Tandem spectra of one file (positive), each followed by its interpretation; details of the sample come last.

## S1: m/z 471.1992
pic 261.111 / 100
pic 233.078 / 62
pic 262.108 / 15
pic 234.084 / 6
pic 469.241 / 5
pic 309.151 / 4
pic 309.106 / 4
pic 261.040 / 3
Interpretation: Ion C24H32NaO8+, likely [M+Na]+ of C24H32O8; structure open. Confidence 0.79. Retention time: 4.0 min.

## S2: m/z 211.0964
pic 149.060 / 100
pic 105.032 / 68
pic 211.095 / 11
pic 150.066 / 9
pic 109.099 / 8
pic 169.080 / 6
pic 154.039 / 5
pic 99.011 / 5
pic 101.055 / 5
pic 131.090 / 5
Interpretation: Likely 2-(2-Hydroxyethoxy)ethyl benzoate, O=C(OCCOCCO)c1ccccc1 (C11H14O4, [M+H]+). A better scan would help confirm this. Confidence 0.76. Retention time: 4.0 min.
Peak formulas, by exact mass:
105.032 C7H5O+ benzoyl
149.060 C9H9O2+
211.095 precursor
Chance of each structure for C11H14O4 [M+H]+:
2-(2-Hydroxyethoxy)ethyl benzoate, O=C(OCCOCCO)c1ccccc1, p=0.76
not listed, p=0.24

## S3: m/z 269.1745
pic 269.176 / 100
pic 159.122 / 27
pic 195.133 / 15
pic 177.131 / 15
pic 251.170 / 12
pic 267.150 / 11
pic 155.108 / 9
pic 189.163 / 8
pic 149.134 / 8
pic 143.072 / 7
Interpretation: Best ion formula, uncertain: C15H25O4+. Retention time: 4.0 min.

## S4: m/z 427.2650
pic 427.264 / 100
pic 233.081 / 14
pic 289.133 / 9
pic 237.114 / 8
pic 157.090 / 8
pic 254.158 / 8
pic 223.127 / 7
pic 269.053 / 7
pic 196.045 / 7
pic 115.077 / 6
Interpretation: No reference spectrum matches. No confident formula. Small ions: 115.077 C6H11O2+. Retention time: 4.0 min.

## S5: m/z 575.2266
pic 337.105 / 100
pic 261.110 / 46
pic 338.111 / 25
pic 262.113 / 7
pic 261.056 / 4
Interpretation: Best ion formula, uncertain: C31H36NaO9+. Confidence 0.60. Retention time: 4.0 min.

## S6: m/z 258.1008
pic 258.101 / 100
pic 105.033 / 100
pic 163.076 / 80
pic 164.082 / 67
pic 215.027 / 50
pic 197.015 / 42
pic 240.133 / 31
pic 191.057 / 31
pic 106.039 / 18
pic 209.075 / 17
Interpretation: Likely calcium adduct ion: CaC10H20NO4+. Confidence 0.52. Retention time: 4.0 min.

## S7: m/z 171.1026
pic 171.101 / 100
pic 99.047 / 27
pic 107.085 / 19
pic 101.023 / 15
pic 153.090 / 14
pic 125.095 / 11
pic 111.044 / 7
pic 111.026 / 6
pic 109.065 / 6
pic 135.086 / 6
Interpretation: Ion formula C9H15O3+; adduct and structure open. A better scan would help confirm this. Retention time: 4.0 min.

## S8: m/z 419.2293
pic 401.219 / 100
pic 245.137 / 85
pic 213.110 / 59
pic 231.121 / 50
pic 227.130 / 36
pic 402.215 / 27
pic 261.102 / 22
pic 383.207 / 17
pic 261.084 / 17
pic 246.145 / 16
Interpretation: Best ion formula, uncertain: C20H35O9+. Retention time: 4.1 min.
Peak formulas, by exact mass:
213.110 C11H17O4+
227.130 C12H19O4+
231.121 C11H19O5+
245.137 C12H21O5+
383.207 C20H31O7+
401.219 C20H33O8+

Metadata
Organism: Homo sapiens
Acquired on: maXis
Preparation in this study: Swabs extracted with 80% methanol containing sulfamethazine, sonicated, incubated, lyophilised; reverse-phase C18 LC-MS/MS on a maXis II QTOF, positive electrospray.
Clinical group: deceased
Method: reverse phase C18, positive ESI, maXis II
Extract: 80% methanol
Material: skin swab
Treatment: decomposition of donor body outdoors
Title: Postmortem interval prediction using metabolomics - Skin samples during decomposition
